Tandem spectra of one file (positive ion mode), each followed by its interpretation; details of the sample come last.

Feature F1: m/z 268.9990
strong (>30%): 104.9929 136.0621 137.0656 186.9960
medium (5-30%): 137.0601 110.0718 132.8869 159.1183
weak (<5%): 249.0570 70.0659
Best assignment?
Likely salt cluster ion: C6H9O6Na4+. (p = 0.93). RT 1.8 min.

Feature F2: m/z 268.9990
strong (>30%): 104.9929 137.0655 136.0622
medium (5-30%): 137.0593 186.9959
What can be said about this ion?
Likely salt cluster ion: C6H9O6Na4+. (p = 0.93). RT 2.4 min.

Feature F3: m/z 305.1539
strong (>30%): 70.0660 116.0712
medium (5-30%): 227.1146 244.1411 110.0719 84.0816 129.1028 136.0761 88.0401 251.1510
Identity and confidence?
By mass alone: 129.1028 C6H13N2O+, 116.0712 C5H10NO2+, 110.0719 C5H8N3+, 88.0401 C3H6NO2+. No formula scored well. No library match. RT 2.5 min.

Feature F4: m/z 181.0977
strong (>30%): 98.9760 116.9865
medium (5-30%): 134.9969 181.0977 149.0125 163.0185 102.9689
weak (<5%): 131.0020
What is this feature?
Tentative composition C9H13N2O2+. May be an in-source fragment. Much of the strong signal is not assigned to this ion. RT 2.7 min.

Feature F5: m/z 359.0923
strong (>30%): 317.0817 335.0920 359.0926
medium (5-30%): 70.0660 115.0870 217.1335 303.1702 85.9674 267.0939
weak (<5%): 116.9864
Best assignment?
Losses from the precursor: C2H2O to 317.0817. By mass alone: 115.0870 C5H11N2O+. No formula scored well. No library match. RT 2.9 min.

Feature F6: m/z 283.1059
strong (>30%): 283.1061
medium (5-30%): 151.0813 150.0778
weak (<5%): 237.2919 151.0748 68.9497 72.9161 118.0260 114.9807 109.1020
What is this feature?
Ion formula C14H16N2NaO3+; adduct and structure open. Another ion of the same compound would help confirm this. RT 3.0 min.

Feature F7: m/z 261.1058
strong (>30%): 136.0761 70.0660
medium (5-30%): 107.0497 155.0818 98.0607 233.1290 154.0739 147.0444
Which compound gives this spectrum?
By mass alone: 136.0761 C8H10NO+, 107.0497 C7H7O+, 98.0607 C5H8NO+. No formula scored well. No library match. RT 3.0 min.

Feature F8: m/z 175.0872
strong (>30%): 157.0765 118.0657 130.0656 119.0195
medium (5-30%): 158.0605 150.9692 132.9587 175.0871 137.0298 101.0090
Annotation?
Tentative composition C10H11N2O+. May be an in-source fragment. (p = 0.88). RT 3.1 min.
Peak formulas, by exact mass: m/z 175.0871 C10H11N2O+ precursor; m/z 158.0605 C10H8NO+ loss of NH3; m/z 157.0765 C10H9N2+ loss of H2O; m/z 130.0656 C9H8N+ loss of CH3NO; m/z 118.0657 C8H8N+ loss of C2H3NO

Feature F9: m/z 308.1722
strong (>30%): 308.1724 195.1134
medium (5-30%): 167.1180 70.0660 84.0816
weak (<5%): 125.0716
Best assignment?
Likely formula C14H21N5O3 ([M+H]+, ion C14H22N5O3+). This scan alone may not settle the call. (p = 0.70). RT 3.2 min.
Peak formulas, by exact mass: m/z 308.1724 C14H22N5O3+ precursor; m/z 195.1134 C10H15N2O2+ loss of C4H7N3O; m/z 167.1180 C9H15N2O+ loss of C5H7N3O2; m/z 125.0716 C6H9N2O+ loss of C8H13N3O2; m/z 84.0816 C5H10N+; m/z 70.0660 C4H8N+

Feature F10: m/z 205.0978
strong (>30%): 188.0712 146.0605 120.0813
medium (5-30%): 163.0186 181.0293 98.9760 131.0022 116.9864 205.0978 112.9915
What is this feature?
Likely formula C11H12N2O2 ([M+H]+, ion C11H13N2O2+). (p = 0.83). RT 3.2 min.
Chance of each structure for C11H12N2O2 [M+H]+: 2-(1H-indol-3-ylmethylamino)acetic acid, O=C(O)CNCc1c[nH]c2ccccc12 0.15; Tryptophan, NC(Cc1c[nH]c2ccccc12)C(=O)O 0.14; other 0.71
Peak formulas, by exact mass: m/z 205.0978 C11H13N2O2+ precursor; m/z 188.0712 C11H10NO2+ loss of NH3; m/z 146.0605 C9H8NO+ loss of C2H5NO; m/z 120.0813 C8H10N+ loss of C3H3NO2

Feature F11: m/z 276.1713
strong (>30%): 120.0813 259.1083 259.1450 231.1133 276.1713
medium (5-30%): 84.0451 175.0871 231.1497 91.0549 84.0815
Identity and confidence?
Tentative composition C15H22N3O2+. (p = 0.58). RT 3.2 min.
Chance of each structure for C15H21N3O2 [M+H]+: 3-(4-aminobutyl)-6-benzylpiperazine-2,5-dione, NCCCCC1NC(=O)C(Cc2ccccc2)NC1=O 0.38; other 0.62
Peak formulas, by exact mass: m/z 276.1713 C15H22N3O2+ precursor; m/z 259.1450 C15H19N2O2+ loss of NH3; m/z 231.1497 C14H19N2O+ loss of CH3NO; m/z 231.1133 C13H15N2O2+ loss of C2H7N; m/z 175.0871 C10H11N2O+ loss of C5H11NO; m/z 120.0813 C8H10N+ loss of C7H12N2O2; m/z 91.0549 C7H7+ loss of C8H15N3O2; m/z 84.0815 C5H10N+ loss of C10H12N2O2; m/z 84.0451 C4H6NO+ loss of C11H16N2O

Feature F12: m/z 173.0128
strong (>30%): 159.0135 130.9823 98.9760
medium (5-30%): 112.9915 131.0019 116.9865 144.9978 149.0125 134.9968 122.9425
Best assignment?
Losses from the precursor: C2H2O to 131.0019, C2H4O2 to 112.9915. No formula scored well. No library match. RT 3.2 min.

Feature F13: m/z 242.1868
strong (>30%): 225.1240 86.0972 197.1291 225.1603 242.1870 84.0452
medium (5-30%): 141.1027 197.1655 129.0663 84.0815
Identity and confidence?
Ion formula C12H24N3O2+; adduct and structure open. Likely class: Carboximidic acids and derivatives. (p = 0.94). RT 3.3 min.
Chance of each structure for C12H23N3O2 [M+H]+: 3-(4-aminobutyl)-6-(2-methylpropyl)piperazine-2,5-dione, CC(C)CC1NC(=O)C(CCCCN)NC1=O 0.19; 3-(4-aminobutyl)-6-[(2S)-butan-2-yl]piperazine-2,5-dione, CCC(C)C1NC(=O)C(CCCCN)NC1=O (in silico) 0.04; other 0.77
Peak formulas, by exact mass: m/z 242.1870 C12H24N3O2+ precursor; m/z 225.1603 C12H21N2O2+ loss of NH3; m/z 197.1655 C11H21N2O+ loss of CH3NO; m/z 197.1291 C10H17N2O2+ loss of C2H7N; m/z 141.1027 C7H13N2O+ loss of C5H11NO; m/z 129.0663 C5H9N2O2+ loss of C7H15N; m/z 86.0972 C5H12N+ loss of C7H12N2O2; m/z 84.0815 C5H10N+ loss of C7H14N2O2; m/z 84.0452 C4H6NO+ loss of C8H18N2O

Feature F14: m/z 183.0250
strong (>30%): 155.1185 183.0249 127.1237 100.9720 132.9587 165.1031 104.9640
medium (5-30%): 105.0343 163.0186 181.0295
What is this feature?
Losses from the precursor: HF to 163.0186. No formula scored well. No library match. RT 3.4 min.

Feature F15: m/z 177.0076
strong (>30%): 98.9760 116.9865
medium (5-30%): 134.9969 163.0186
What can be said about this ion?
Likely calcium adduct ion: CaC4H9O5+. (p = 0.91). RT 3.6 min.

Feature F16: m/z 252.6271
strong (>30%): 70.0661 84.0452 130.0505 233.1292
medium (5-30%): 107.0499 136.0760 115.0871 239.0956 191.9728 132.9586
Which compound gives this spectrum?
No formula scored well. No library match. RT 3.6 min.

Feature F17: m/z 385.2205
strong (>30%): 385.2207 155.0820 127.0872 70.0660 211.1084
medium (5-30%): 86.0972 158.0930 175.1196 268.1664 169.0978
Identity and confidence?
Tentative composition C16H29N6O5+. (p = 0.66). RT 3.6 min.
Peak formulas, by exact mass: m/z 385.2207 C16H29N6O5+ precursor; m/z 268.1664 C13H22N3O3+ loss of C3H7N3O2; m/z 211.1084 C10H15N2O3+ loss of C6H14N4O2; m/z 175.1196 C6H15N4O2+; m/z 169.0978 C8H13N2O2+; m/z 158.0930 C6H12N3O2+; m/z 155.0820 C7H11N2O2+; m/z 127.0872 C6H11N2O+; m/z 86.0972 C5H12N+; m/z 70.0660 C4H8N+

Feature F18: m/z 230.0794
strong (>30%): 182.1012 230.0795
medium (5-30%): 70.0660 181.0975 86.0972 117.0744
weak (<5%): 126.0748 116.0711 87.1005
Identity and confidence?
Ion formula C11H13NNaO3+; adduct and structure open. Another ion of the same compound would help confirm this. RT 3.6 min.

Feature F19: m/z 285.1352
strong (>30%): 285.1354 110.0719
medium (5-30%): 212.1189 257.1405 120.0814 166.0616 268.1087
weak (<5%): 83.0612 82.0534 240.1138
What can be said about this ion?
[M+H]+ of C15H16N4O2; probably CYCLO(-HIS-PHE), O=C1NC(Cc2cnc[nH]2)C(=O)NC1Cc1ccccc1 or a near isomer. Likely class: Carboxylic acids and derivatives. (p = 0.71). RT 3.7 min.
Chance of each structure: CYCLO(-HIS-PHE), O=C1NC(Cc2cnc[nH]2)C(=O)NC1Cc1ccccc1 as [M+H]+ 0.71; Phe-his, NC(Cc1ccccc1)C(=O)NC(Cc1cnc[nH]1)C(=O)O as [M+H-H2O]+ 0.09; other 0.20
Peak formulas, by exact mass: m/z 285.1354 C15H17N4O2+ precursor; m/z 268.1087 C15H14N3O2+ loss of NH3; m/z 257.1405 C14H17N4O+ loss of CO; m/z 240.1138 C14H14N3O+ loss of CH3NO; m/z 212.1189 C13H14N3+ loss of C2H3NO2; m/z 166.0616 C7H8N3O2+ loss of C8H9N; m/z 120.0814 C8H10N+ loss of C7H7N3O2; m/z 110.0719 C5H8N3+ loss of C10H9NO2; m/z 83.0612 C4H7N2+

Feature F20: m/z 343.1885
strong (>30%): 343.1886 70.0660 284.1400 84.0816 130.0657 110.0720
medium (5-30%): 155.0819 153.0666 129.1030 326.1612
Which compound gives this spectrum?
Likely formula C17H22N6O2 ([M+H]+, ion C17H23N6O2+). (p = 0.72). RT 3.7 min.
Chance of each structure for C17H22N6O2 [M+H]+: NC(N)=NCCCC1NC(=O)C(Cc2c[nH]c3ccccc23)NC1=O 0.40; other 0.60
Peak formulas, by exact mass: m/z 343.1886 C17H23N6O2+ precursor; m/z 284.1400 C16H18N3O2+ loss of CH5N3; m/z 155.0819 C7H11N2O2+ loss of C10H12N4; m/z 153.0666 C7H9N2O2+ loss of C10H14N4; m/z 130.0657 C9H8N+; m/z 129.1030 C6H13N2O+; m/z 110.0720 C5H8N3+; m/z 84.0816 C5H10N+; m/z 70.0660 C4H8N+

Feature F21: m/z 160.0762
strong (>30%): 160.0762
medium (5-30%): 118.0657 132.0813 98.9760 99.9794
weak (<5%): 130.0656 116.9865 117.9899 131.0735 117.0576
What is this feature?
Tentatively Indole-3-acetaldehyde, O=CCc1c[nH]c2ccccc12 (C10H9NO, [M+H]+). Likely class: Indoles and derivatives. (p = 0.59). RT 3.8 min.
Chance of each structure for C10H9NO [M+H]+: Indole-3-acetaldehyde, O=CCc1c[nH]c2ccccc12 0.59; other 0.41
Peak formulas, by exact mass: m/z 160.0762 C10H10NO+ precursor; m/z 132.0813 C9H10N+ loss of CO; m/z 131.0735 C9H9N+•; m/z 130.0656 C9H8N+ loss of CH2O; m/z 118.0657 C8H8N+ loss of C2H2O

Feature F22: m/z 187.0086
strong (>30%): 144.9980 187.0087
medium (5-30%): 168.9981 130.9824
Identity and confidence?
Likely inorganic or metal-containing ion. This scan alone may not settle the call. (p = 0.78). RT 3.8 min.

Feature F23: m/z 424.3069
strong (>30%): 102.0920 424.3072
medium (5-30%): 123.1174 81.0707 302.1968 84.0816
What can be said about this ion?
Likely formula C24H41NO5 ([M+H]+, ion C24H42NO5+). (p = 0.89). RT 3.9 min.
Peak formulas, by exact mass: m/z 424.3072 C24H42NO5+ precursor; m/z 302.1968 C15H28NO5+ loss of C9H14; m/z 123.1174 C9H15+; m/z 102.0920 C5H12NO+; m/z 84.0816 C5H10N+; m/z 81.0707 C6H9+

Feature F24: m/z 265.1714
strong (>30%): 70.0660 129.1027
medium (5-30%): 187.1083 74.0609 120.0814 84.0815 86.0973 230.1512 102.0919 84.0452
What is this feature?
By mass alone: 129.1027 C6H13N2O+, 120.0814 C8H10N+, 102.0919 C5H12NO+, 86.0973 C5H12N+, 84.0815 C5H10N+. No formula scored well. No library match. RT 3.9 min.

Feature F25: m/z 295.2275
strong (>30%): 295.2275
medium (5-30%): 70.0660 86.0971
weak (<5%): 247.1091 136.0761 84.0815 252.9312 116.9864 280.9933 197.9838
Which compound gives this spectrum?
By mass alone: 86.0971 C5H12N+, 84.0815 C5H10N+. No formula scored well. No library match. RT 4.0 min.

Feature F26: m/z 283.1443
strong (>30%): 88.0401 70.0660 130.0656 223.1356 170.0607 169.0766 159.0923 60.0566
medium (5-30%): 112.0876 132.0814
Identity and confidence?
By mass alone: 159.0923 C10H11N2+, 132.0814 C9H10N+, 130.0656 C9H8N+, 112.0876 C5H10N3+, 88.0401 C3H6NO2+. No formula scored well. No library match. RT 4.0 min.

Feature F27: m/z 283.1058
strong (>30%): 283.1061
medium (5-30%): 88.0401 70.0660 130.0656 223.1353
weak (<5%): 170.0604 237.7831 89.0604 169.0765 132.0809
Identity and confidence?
[M+Na]+ of C14H16N2O3; probably cyclo(tyrosyl-prolyl), O=C1NC(Cc2ccc(O)cc2)C(=O)N2CCCC12 or a near isomer. Likely class: Carboxylic acids and derivatives. Another ion of the same compound would help confirm this. (p = 0.90). RT 4.0 min.
Peak formulas, by exact mass: m/z 283.1061 C14H16N2NaO3+ precursor; m/z 170.0604 C11H8NO+ loss of C3H8NNaO2; m/z 169.0765 C11H9N2+ loss of C3H7NaO3; m/z 132.0809 C9H10N+ loss of C5H6NNaO3; m/z 130.0656 C9H8N+ loss of C5H8NNaO3; m/z 88.0401 C3H6NO2+ loss of C11H10NNaO; m/z 70.0660 C4H8N+

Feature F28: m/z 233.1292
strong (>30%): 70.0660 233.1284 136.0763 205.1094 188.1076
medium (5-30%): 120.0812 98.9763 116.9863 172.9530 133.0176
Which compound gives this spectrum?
Tentative composition C13H17N2O2+. (p = 0.87). RT 4.2 min.
Peak formulas, by exact mass: m/z 233.1284 C13H17N2O2+ precursor; m/z 188.1076 C12H14NO+ loss of CH3NO; m/z 136.0763 C8H10NO+ loss of C5H7NO; m/z 120.0812 C8H10N+ loss of C5H7NO2; m/z 70.0660 C4H8N+ loss of C9H9NO2

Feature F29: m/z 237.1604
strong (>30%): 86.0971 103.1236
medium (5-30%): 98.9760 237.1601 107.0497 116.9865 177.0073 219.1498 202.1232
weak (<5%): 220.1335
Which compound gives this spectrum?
Tentatively N-(5-aminopentyl)-2-(2-hydroxyphenyl)acetamide, NCCCCCNC(=O)Cc1ccccc1O (C13H20N2O2, [M+H]+). Likely class: Benzene and substituted derivatives. (p = 0.64). RT 4.2 min.
Chance of each structure for C13H20N2O2 [M+H]+: N-(5-aminopentyl)-2-(2-hydroxyphenyl)acetamide, NCCCCCNC(=O)Cc1ccccc1O 0.64; other 0.36
Peak formulas, by exact mass: m/z 237.1601 C13H21N2O2+ precursor; m/z 220.1335 C13H18NO2+ loss of NH3; m/z 219.1498 C13H19N2O+ loss of H2O; m/z 202.1232 C13H16NO+ loss of H2O + NH3; m/z 107.0497 C7H7O+ loss of C6H14N2O; m/z 103.1236 C5H15N2+ loss of C8H6O2; m/z 86.0971 C5H12N+ loss of C8H9NO2

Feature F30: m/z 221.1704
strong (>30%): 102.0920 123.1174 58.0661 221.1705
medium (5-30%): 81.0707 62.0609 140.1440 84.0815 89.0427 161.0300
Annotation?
By mass alone: 102.0920 C5H12NO+. No formula scored well. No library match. RT 4.2 min.

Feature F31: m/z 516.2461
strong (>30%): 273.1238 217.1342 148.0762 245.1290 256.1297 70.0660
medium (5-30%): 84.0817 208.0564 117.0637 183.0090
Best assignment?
Tentative composition C25H34N5O7+. (p = 0.51). RT 4.2 min.
Peak formulas, by exact mass: m/z 273.1238 C15H17N2O3+; m/z 256.1297 C11H18N3O4+; m/z 245.1290 C14H17N2O2+; m/z 217.1342 C13H17N2O+; m/z 208.0564 C5H10N3O6+; m/z 148.0762 C9H10NO+; m/z 84.0817 C5H10N+; m/z 70.0660 C4H8N+

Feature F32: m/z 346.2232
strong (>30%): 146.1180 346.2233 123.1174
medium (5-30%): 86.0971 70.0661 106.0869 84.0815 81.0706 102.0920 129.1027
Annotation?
Likely formula C17H31NO6 ([M+H]+, ion C17H32NO6+). (p = 0.83). RT 4.2 min.
Chance of each structure for C17H31NO6 [M+H]+: CC(C)(O)CON1C(C)(C)CC(OC(=O)CCC(=O)O)CC1(C)C 0.30; CC1(C)CC(OC(=O)CCC(=O)O)CC(C)(C)N1CCOCCO (in silico) 0.03; other 0.67
Peak formulas, by exact mass: m/z 346.2233 C17H32NO6+ precursor; m/z 146.1180 C7H16NO2+; m/z 123.1174 C9H15+; m/z 106.0869 C4H12NO2+; m/z 102.0920 C5H12NO+; m/z 86.0971 C5H12N+; m/z 84.0815 C5H10N+; m/z 81.0706 C6H9+; m/z 70.0661 C4H8N+

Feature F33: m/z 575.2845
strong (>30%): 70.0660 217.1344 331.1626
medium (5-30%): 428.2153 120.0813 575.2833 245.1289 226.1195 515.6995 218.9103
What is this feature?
[M+H]+ of C27H38N6O8; probably NC(=O)CCC(NC(=O)C1CCCN1C(=O)C1CCCN1C(=O)C(N)Cc1ccccc1)C(=O)NC(CO)C(=O)O or a near isomer. Likely class: Polypeptides. (p = 0.71). RT 4.2 min.
Chance of each structure for C27H38N6O8 [M+H]+: NC(=O)CCC(NC(=O)C1CCCN1C(=O)C1CCCN1C(=O)C(N)Cc1ccccc1)C(=O)NC(CO)C(=O)O 0.71; other 0.29
Peak formulas, by exact mass: m/z 575.2833 C27H39N6O8+ precursor; m/z 428.2153 C18H30N5O7+ loss of C9H9NO; m/z 331.1626 C13H23N4O6+; m/z 245.1289 C14H17N2O2+; m/z 226.1195 C10H16N3O3+; m/z 217.1344 C13H17N2O+; m/z 120.0813 C8H10N+; m/z 70.0660 C4H8N+

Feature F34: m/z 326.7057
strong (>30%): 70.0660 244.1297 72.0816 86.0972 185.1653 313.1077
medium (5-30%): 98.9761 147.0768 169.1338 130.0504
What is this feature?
By mass alone: 86.0972 C5H12N+. No formula scored well. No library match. RT 4.2 min.

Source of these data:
Sample origin: Yokenella regensburgei
Acquired on: Q Exactive
Preparation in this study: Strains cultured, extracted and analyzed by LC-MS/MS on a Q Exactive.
Strain: BAC068
Data set: Tiny Earth JGI strains Batch 1
Keywords: Tiny Earth, JGI, Antibiotic Discovery
